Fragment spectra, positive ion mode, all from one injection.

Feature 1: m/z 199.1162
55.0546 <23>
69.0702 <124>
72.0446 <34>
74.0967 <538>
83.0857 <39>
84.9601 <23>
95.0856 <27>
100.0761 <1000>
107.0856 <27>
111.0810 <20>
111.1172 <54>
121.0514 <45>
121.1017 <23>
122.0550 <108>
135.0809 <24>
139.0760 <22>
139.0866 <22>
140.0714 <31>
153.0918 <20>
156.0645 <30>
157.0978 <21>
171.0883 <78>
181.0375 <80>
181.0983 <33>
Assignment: By mass alone: 111.1172 C8H15+, 100.0761 C5H10NO+, 74.0967 C4H12N+, 69.0702 C5H9+. Observed at 6.4 min.

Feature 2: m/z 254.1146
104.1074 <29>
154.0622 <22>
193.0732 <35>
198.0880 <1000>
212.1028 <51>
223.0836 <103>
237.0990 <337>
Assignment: Ion formula probably C11H16N3O4+. A better scan would help confirm this. Observed at 6.4 min.
Peaks: 212.1028 = C9H14N3O3+; 198.0880 = C8H12N3O3+

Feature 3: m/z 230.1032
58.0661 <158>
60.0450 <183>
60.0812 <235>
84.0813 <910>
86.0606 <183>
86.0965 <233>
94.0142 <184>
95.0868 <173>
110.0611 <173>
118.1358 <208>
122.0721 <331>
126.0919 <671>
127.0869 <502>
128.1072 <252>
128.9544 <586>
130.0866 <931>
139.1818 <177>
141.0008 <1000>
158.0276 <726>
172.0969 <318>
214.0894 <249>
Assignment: Ion formula probably C10H16NO5+. Observed at 6.4 min.
Peaks: 172.0969 = C8H14NO3+; 130.0866 = C6H12NO2+; 128.1072 = C7H14NO+; 126.0919 = C7H12NO+; 122.0721 = C8H10O+•; 110.0611 = C6H8NO+; 95.0868 = C7H11+; 94.0142 = CH4NO4+; 86.0965 = C5H12N+; 86.0606 = C4H8NO+; 84.0813 = C5H10N+; 60.0812 = C3H10N+; 60.0450 = C2H6NO+; 58.0661 = C3H8N+

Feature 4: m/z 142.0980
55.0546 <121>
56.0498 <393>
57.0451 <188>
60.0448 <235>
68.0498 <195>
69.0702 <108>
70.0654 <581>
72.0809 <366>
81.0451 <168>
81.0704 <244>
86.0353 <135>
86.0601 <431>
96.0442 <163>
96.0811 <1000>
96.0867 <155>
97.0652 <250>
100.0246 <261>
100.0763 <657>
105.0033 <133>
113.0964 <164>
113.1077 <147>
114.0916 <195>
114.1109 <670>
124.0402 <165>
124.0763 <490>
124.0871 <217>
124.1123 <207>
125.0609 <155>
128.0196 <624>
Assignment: Likely formula C6H11N3O ([M+H]+, ion C6H12N3O+). Observed at 6.1 min.

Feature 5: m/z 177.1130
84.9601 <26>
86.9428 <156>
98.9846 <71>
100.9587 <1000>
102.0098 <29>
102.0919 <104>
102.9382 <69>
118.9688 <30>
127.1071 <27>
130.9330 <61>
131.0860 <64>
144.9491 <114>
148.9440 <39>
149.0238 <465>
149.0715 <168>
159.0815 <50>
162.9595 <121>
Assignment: By mass alone: 102.0919 C5H12NO+. Observed at 6.3 min.

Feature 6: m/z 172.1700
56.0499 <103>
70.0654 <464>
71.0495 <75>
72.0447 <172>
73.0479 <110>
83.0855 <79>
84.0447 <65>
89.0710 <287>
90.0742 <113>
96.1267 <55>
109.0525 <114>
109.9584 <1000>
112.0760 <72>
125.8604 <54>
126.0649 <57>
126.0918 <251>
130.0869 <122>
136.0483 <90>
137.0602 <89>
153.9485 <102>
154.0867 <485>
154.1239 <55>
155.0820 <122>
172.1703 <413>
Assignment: Ion formula probably C10H22NO+. Some main peaks are unassigned, so the spectrum may be mixed. Observed at 6.5 min.

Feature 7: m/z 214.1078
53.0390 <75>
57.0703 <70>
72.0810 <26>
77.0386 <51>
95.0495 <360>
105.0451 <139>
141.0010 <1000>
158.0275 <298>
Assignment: Ion formula probably C10H16NO4+. This spectrum alone may not be enough to confirm it. Some main peaks are unassigned, so the spectrum may be mixed. Observed at 6.2 min.

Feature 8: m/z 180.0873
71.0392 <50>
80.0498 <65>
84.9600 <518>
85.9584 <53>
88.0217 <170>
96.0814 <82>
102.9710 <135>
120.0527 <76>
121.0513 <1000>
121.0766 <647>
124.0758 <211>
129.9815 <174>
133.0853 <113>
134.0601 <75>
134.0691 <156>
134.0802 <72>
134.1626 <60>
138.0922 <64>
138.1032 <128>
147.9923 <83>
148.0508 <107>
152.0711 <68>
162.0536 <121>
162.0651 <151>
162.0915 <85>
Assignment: By mass alone: 121.0513 C5H5N4+. Observed at 6.4 min.

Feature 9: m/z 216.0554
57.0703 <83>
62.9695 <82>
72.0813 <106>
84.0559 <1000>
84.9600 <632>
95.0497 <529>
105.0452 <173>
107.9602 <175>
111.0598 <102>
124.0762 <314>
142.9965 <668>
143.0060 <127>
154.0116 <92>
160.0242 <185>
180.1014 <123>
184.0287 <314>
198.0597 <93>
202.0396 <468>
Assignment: Mass differences fit CH4O to 184.0287. By mass alone: 124.0762 C7H10NO+, 105.0452 C6H5N2+, 95.0497 C6H7O+, 84.0559 C3H6N3+, 72.0813 C4H10N+, 57.0703 C4H9+. Observed at 6.5 min.

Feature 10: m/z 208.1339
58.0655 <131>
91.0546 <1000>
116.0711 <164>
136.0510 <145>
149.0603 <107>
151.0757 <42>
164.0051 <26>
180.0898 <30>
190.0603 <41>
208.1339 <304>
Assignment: Likely formula C12H18NO2 ([M]+, ion C12H18NO2+). Observed at 6.4 min.
Peaks: 208.1339 = precursor; 151.0757 = C9H11O2+; 149.0603 = C9H9O2+; 116.0711 = C5H10NO2+; 91.0546 = C7H7+; 58.0655 = C3H8N+
Chance of each structure for C12H18NO2 [M]+: CC(=O)OC[N+](C)(C)Cc1ccccc1 (in silico): 18%; other: 82%

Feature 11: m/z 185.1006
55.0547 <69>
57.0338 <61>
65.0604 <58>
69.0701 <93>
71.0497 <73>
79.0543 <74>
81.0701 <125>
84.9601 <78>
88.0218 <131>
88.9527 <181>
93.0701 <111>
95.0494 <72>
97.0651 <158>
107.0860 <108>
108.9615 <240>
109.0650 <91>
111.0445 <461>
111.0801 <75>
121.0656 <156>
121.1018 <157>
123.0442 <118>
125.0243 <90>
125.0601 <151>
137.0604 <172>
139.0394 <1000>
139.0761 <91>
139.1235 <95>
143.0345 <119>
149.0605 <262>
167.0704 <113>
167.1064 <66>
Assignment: By mass alone: 121.1018 C9H13+, 109.0650 C7H9O+, 107.0860 C8H11+, 97.0651 C6H9O+, 95.0494 C6H7O+, 93.0701 C7H9+, 81.0701 C6H9+, 79.0543 C6H7+, 71.0497 C4H7O+, 69.0701 C5H9+, 57.0338 C3H5O+, 55.0547 C4H7+. Observed at 6.3 min.

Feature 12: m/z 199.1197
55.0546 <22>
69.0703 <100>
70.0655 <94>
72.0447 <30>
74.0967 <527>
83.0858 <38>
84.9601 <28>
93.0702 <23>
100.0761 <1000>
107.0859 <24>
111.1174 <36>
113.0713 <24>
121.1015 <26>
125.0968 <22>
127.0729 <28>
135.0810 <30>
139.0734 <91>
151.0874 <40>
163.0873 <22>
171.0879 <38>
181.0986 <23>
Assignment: Likely formula C8H14N4O2 ([M+H]+, ion C8H15N4O2+). Observed at 6.1 min.
Peaks: 100.0761 = C5H10NO+; 74.0967 = C4H12N+; 70.0655 = C4H8N+; 69.0703 = C5H9+

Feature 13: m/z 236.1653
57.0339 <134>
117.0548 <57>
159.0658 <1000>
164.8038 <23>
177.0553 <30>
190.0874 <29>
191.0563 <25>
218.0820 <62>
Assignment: By mass alone: 57.0339 C3H5O+. Observed at 6.3 min.

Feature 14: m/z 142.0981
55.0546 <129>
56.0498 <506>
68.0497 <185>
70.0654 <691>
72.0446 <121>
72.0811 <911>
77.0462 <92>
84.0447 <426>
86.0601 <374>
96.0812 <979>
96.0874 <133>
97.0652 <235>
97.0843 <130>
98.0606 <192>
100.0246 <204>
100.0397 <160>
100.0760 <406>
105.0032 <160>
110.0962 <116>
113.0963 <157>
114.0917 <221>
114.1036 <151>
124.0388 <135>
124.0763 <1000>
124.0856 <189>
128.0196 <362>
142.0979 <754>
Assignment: Likely formula C6H11N3O ([M+H]+, ion C6H12N3O+). Observed at 6.5 min.

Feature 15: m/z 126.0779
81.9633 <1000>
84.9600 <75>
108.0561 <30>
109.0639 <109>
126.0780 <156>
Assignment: Ion formula probably C4H8N5+. This spectrum alone may not be enough to confirm it. Some main peaks are unassigned, so the spectrum may be mixed. Observed at 6.2 min.

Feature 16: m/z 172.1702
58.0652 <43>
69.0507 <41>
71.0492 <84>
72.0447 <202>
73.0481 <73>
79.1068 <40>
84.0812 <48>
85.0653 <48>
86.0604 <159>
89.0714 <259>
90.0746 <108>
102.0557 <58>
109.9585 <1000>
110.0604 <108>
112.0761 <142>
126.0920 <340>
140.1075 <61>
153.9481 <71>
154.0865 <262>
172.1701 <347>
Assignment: Ion formula probably C10H22NO+. Some main peaks are unassigned, so the spectrum may be mixed. Observed at 6.1 min.

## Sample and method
Mass spectrometer: Q Exactive
Preparation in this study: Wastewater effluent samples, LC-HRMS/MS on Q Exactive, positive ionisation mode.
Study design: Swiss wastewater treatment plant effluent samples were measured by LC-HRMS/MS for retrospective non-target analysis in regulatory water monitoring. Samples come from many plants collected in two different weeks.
Method: positive mode LC-MS/MS Q Exactive
Material: wastewater effluent
Project: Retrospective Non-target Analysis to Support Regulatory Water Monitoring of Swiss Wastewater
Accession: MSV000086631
